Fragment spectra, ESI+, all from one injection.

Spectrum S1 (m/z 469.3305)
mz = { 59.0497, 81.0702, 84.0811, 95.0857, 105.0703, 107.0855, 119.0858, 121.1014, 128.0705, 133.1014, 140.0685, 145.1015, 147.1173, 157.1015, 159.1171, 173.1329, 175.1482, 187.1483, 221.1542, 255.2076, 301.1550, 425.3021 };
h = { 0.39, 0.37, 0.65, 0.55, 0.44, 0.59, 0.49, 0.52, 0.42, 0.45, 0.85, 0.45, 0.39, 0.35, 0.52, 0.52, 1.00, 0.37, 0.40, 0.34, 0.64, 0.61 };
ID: By mass alone: 173.1329 C13H17+, 159.1171 C12H15+, 157.1015 C12H13+, 147.1173 C11H15+, 145.1015 C11H13+, 133.1014 C10H13+, 121.1014 C9H13+, 119.0858 C9H11+, 107.0855 C8H11+, 105.0703 C8H9+, 95.0857 C7H11+, 84.0811 C5H10N+, 81.0702 C6H9+, 59.0497 C3H7O+. Commonly read as 84.0811 (lysine or pipecolate immonium), though other structures fit. It comes off at 3.7 min.

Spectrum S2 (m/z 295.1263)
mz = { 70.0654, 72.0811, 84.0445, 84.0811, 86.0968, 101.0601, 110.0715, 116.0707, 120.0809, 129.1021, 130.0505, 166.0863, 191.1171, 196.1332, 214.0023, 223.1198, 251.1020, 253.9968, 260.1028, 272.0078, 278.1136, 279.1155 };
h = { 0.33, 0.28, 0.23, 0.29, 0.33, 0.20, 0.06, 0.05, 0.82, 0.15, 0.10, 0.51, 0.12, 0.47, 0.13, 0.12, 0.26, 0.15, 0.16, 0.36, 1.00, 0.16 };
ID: By mass alone: 130.0505 C5H8NO3+, 120.0809 C8H10N+, 116.0707 C5H10NO2+, 101.0601 C5H9O2+, 86.0968 C5H12N+, 84.0811 C5H10N+, 84.0445 C4H6NO+, 72.0811 C4H10N+, 70.0654 C4H8N+. Commonly read as 120.0809 (phenylalanine immonium), 86.0968 (leucine or isoleucine immonium), 84.0811 (lysine or pipecolate immonium), though other structures fit. It comes off at 1.6 min.

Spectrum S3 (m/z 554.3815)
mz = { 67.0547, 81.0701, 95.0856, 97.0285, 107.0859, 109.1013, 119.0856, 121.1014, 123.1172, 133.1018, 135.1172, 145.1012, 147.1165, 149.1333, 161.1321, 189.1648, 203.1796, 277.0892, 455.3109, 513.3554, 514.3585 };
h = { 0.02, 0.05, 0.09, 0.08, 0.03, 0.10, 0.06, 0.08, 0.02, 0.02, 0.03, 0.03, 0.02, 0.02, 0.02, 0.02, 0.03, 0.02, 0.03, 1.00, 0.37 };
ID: By mass alone: 121.1014 C9H13+, 119.0856 C9H11+, 109.1013 C8H13+, 95.0856 C7H11+, 81.0701 C6H9+. It comes off at 4.4 min.

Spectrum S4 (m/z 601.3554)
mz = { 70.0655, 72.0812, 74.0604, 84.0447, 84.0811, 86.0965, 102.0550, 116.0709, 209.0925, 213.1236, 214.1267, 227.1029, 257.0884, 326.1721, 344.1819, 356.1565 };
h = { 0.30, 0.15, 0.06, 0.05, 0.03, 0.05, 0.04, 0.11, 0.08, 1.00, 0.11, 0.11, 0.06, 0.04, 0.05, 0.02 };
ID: Best ion formula, uncertain: C27H49N6O9+. It comes off at 1.9 min.
Peak formulas, by exact mass: m/z 344.1819 C15H26N3O6+; m/z 213.1236 C10H17N2O3+; m/z 209.0925 C10H13N2O3+; m/z 116.0709 C5H10NO2+; m/z 86.0965 C5H12N+; m/z 84.0447 C4H6NO+; m/z 74.0604 C3H8NO+; m/z 72.0812 C4H10N+; m/z 70.0655 C4H8N+

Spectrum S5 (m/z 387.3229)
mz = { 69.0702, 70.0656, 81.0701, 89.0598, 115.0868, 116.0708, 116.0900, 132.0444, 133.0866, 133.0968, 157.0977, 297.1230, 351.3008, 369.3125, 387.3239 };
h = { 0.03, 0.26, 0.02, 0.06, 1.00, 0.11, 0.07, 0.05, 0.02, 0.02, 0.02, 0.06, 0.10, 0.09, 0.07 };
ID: Tentatively 3-hydroxyhexadecanoyl ornithine, CCCCCCCCCCCCCC(O)CC(=O)NC(CCCN)C(=O)O or a related isomer (C21H42N2O4, [M+H]+). It comes off at 4.7 min.
Peak formulas, by exact mass: m/z 387.3239 precursor; m/z 369.3125 C21H41N2O3+ (H2O lost); m/z 351.3008 C21H39N2O2+ (2 H2O lost); m/z 132.0444 C8H6NO+; m/z 116.0708 C5H10NO2+; m/z 115.0868 C5H11N2O+; m/z 70.0656 C4H8N+
Ranked candidates for C21H42N2O4 [M+H]+: 55% 3-hydroxyhexadecanoyl ornithine, CCCCCCCCCCCCCC(O)CC(=O)NC(CCCN)C(=O)O; 45% none of these

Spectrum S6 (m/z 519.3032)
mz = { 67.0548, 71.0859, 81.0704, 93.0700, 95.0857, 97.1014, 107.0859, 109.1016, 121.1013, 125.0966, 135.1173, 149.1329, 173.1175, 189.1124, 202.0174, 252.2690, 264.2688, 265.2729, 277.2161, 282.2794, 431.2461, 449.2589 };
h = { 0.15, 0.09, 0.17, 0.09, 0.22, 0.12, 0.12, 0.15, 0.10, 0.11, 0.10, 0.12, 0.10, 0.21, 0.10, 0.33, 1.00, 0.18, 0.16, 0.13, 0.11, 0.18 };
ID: By mass alone: 149.1329 C11H17+, 135.1173 C10H15+, 125.0966 C8H13O+, 121.1013 C9H13+, 109.1016 C8H13+, 107.0859 C8H11+, 97.1014 C7H13+, 95.0857 C7H11+, 93.0700 C7H9+, 81.0704 C6H9+, 71.0859 C5H11+, 67.0548 C5H7+. It comes off at 4.9 min.

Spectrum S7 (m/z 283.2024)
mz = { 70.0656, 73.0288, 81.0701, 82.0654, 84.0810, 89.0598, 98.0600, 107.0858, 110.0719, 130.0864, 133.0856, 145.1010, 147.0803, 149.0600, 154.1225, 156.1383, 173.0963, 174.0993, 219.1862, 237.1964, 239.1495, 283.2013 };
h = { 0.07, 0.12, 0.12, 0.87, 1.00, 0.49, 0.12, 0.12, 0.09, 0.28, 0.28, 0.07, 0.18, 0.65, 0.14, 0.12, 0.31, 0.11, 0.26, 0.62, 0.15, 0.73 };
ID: Losses from the precursor: CH2O2 to 237.1964, CH2O2 + H2O to 219.1862. Candidate ion formulas, none certain: C15H27N2O3+, score 0.87. The first would be C15H26N2O3 as [M+H]+. Under C15H27N2O3+: peaks explained: 237.1964 C14H25N2O+, 219.1862 C14H23N2+, 173.0963 C12H13O+, 156.1383 C9H18NO+, 154.1225 C9H16NO+, 149.0600 C9H9O2+, 147.0803 C10H11O+, 145.1010 C11H13+, 130.0864 C6H12NO2+, 107.0858 C8H11+, 98.0600 C5H8NO+, 84.0810 C5H10N+, 82.0654 C5H8N+, 81.0701 C6H9+, 73.0288 C3H5O2+, 70.0656 C4H8N+. It comes off at 3.1 min.

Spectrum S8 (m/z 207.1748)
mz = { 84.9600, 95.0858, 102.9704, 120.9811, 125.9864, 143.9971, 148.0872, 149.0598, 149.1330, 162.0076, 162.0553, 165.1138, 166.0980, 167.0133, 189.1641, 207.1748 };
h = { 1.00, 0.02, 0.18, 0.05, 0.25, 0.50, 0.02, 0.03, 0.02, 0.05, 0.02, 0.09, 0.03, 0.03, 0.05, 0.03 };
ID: Best ion formula, uncertain: C14H23O+. This spectrum alone may not be enough to confirm it. Much of the strong signal is not assigned to this ion. It comes off at 4.6 min.

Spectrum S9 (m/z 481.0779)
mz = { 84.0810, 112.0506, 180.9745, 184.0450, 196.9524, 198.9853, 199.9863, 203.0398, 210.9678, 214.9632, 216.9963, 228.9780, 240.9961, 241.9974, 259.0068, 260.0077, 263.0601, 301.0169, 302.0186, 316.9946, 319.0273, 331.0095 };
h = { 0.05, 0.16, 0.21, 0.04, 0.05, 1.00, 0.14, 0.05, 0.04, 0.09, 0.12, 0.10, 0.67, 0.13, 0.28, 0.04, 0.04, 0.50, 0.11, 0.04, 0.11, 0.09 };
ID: Losses from the precursor: C6H10O5 to 319.0273. By mass alone: 84.0810 C5H10N+. It comes off at 0.3 min.

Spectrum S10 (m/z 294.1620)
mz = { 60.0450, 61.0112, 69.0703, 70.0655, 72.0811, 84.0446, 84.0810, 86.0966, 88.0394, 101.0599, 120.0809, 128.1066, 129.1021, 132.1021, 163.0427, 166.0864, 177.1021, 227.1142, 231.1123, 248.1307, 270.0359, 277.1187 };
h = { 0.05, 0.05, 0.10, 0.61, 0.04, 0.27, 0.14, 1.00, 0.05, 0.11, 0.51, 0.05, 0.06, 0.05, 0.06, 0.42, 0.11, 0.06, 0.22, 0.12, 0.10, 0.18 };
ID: By mass alone: 120.0809 C8H10N+, 88.0394 C3H6NO2+, 86.0966 C5H12N+, 84.0810 C5H10N+, 84.0446 C4H6NO+, 70.0655 C4H8N+, 69.0703 C5H9+, 60.0450 C2H6NO+. Commonly read as 120.0809 (phenylalanine immonium), 86.0966 (leucine or isoleucine immonium), 84.0446 (glutamate or glutamine fragment), though other structures fit. It comes off at 1.3 min.

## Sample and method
Sample origin: Mus musculus
MS platform: Q Exactive
This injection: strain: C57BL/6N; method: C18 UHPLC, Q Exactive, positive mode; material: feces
Project: Mouse Sleep Disruption Study and Intervation
